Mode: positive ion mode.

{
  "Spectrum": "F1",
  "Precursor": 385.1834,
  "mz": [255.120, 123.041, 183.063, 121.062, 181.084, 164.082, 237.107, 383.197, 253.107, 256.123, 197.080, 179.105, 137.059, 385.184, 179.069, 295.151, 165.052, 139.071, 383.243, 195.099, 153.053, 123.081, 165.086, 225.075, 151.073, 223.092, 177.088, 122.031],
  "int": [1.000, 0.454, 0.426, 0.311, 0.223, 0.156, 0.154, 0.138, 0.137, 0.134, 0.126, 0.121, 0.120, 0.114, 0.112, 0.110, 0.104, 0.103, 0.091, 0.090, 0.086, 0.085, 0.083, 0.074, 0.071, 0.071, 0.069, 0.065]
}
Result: Tentative composition C17H30NaO8+. (p = 0.60). Observed at 413 s.
Peaks: m/z 385.184 C17H30NaO8+ (precursor); m/z 255.120 C11H20NaO5+ (C6H10O3 lost); m/z 195.099 C9H16NaO3+ (C8H14O5 lost); m/z 183.063 C7H12NaO4+; m/z 181.084 C8H14NaO3+; m/z 179.105 C9H16NaO2+; m/z 179.069 C8H12NaO3+; m/z 165.052 C7H10NaO3+; m/z 153.053 C6H10NaO3+; m/z 151.073 C7H12NaO2+; m/z 123.081 C8H11O+; m/z 121.062 C6H10NaO+

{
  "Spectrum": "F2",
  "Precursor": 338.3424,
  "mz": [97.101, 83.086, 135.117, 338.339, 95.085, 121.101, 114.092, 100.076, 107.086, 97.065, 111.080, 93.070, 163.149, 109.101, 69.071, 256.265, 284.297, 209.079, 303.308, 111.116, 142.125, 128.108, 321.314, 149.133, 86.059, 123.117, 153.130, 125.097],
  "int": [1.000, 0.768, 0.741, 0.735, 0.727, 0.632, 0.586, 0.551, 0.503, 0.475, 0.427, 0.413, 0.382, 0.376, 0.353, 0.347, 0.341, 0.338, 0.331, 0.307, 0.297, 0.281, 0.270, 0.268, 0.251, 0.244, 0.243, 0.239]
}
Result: Formula candidates: C22H44NO+ 0.79. The first would be C22H43NO as [M+H]+. Assuming C22H44NO+: fragment formulas: 256.265 C16H34NO+, 163.149 C12H19+, 149.133 C11H17+, 135.117 C10H15+, 128.108 C7H14NO+, 125.097 C8H13O+, 123.117 C9H15+, 121.101 C9H13+, 114.092 C6H12NO+, 111.080 C7H11O+, 109.101 C8H13+, 107.086 C8H11+, 100.076 C5H10NO+, 97.101 C7H13+, 97.065 C6H9O+, 95.085 C7H11+, 93.070 C7H9+, 86.059 C4H8NO+, 83.086 C6H11+, 69.071 C5H9+. Observed at 415 s.

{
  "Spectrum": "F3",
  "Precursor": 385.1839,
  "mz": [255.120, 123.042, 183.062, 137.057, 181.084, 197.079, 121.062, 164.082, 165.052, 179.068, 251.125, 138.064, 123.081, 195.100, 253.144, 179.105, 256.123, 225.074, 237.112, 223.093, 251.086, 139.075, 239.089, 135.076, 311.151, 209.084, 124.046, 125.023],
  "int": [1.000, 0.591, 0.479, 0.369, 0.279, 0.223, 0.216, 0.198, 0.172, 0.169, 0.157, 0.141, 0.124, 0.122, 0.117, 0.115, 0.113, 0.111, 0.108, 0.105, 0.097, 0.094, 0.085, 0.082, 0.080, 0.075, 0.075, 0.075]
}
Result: Tentative composition C17H30NaO8+. (p = 0.60). Observed at 415 s.
Peaks: m/z 253.144 C14H21O4+ (C3H9NaO4 lost); m/z 239.089 C10H16NaO5+ (C7H14O3 lost); m/z 225.074 C9H14NaO5+ (C8H16O3 lost); m/z 197.079 C8H14NaO4+ (C9H16O4 lost); m/z 195.100 C9H16NaO3+ (C8H14O5 lost); m/z 183.062 C7H12NaO4+; m/z 181.084 C8H14NaO3+; m/z 179.105 C9H16NaO2+; m/z 179.068 C8H12NaO3+; m/z 165.052 C7H10NaO3+; m/z 139.075 C8H11O2+; m/z 137.057 C6H10NaO2+; m/z 125.023 C6H5O3+; m/z 123.081 C8H11O+

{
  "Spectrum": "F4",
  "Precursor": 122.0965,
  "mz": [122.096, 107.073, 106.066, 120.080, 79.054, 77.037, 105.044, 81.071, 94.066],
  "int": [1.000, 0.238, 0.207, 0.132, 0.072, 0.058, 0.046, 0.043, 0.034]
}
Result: Likely formula C8H11N ([M+H]+, ion C8H12N+). (p = 0.89). Observed at 425 s.
Peaks: m/z 122.096 C8H12N+ (precursor); m/z 107.073 C7H9N+•; m/z 106.066 C7H8N+ (CH4 lost); m/z 94.066 C6H8N+ (C2H4 lost); m/z 81.071 C6H9+ (C2H3N lost); m/z 79.054 C6H7+ (C2H5N lost)
Chance of each structure for C8H11N [M+H]+: 2,4,6-Trimethylpyridine, Cc1cc(C)nc(C)c1 (21%); 3,5-Xylidine, Cc1cc(C)cc(N)c1 (4%); 2,3-Xylidine, Cc1cccc(N)c1C (3%); 2,4-Dimethylaniline, Cc1ccc(N)c(C)c1 (3%); none of these (69%)

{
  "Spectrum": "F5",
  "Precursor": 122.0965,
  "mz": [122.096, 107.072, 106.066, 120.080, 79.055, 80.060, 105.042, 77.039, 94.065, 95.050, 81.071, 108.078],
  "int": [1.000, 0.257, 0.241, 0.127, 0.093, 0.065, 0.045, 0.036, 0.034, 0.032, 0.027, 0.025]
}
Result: Likely formula C8H11N ([M+H]+, ion C8H12N+). Observed at 427 s.

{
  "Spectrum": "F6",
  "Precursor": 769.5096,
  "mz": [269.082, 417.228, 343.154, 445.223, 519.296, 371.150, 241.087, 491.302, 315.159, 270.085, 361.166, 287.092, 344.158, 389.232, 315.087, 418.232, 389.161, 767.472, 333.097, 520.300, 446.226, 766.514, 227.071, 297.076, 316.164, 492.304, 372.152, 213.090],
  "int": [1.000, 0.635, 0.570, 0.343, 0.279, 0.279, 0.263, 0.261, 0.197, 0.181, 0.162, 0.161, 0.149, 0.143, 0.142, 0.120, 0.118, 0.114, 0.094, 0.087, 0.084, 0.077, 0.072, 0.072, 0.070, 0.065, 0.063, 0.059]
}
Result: Tentative composition C42H73O12+. Another ion of the same compound would help confirm this. (p = 0.66). Observed at 430 s.
Peaks: m/z 491.302 C28H43O7+; m/z 417.228 C24H33O6+; m/z 389.232 C23H33O5+; m/z 389.161 C21H25O7+; m/z 371.150 C21H23O6+; m/z 361.166 C20H25O6+; m/z 343.154 C20H23O5+; m/z 333.097 C17H17O7+; m/z 315.159 C19H23O4+; m/z 315.087 C17H15O6+; m/z 297.076 C17H13O5+; m/z 287.092 C16H15O5+; m/z 269.082 C16H13O4+; m/z 241.087 C15H13O3+; m/z 227.071 C14H11O3+

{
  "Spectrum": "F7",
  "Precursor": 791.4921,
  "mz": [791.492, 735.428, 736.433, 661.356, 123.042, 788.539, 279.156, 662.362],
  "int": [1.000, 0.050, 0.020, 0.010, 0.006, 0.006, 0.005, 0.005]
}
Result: Tentative composition C42H72NaO12+. This scan alone may not settle the call. (p = 0.75). Observed at 432 s.
Peaks: m/z 791.492 C42H72NaO12+ (precursor); m/z 735.428 C38H64NaO12+ (C4H8 lost); m/z 661.356 C34H54NaO11+ (C8H18O lost)

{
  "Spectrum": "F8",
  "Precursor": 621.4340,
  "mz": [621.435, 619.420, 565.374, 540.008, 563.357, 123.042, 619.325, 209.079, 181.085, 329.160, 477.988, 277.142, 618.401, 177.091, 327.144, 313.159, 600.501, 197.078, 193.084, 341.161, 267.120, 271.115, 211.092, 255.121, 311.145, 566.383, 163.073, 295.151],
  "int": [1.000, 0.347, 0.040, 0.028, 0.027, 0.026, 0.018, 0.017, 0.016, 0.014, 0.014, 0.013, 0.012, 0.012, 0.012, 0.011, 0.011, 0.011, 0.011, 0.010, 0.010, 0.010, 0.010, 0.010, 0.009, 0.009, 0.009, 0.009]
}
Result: Tentative composition C34H62NaO8+. The call may need more than this one scan. Observed at 432 s.

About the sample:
Organism: Paecilomyces inflatus
MS platform: impact HD
Preparation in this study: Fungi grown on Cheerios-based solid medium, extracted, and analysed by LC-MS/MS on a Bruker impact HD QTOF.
Material: fungal culture extract
Medium: Cheerios-based medium
Title: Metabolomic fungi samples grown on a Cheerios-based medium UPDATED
Tags: Metabolomic, fungi, Microbes, Cheerios
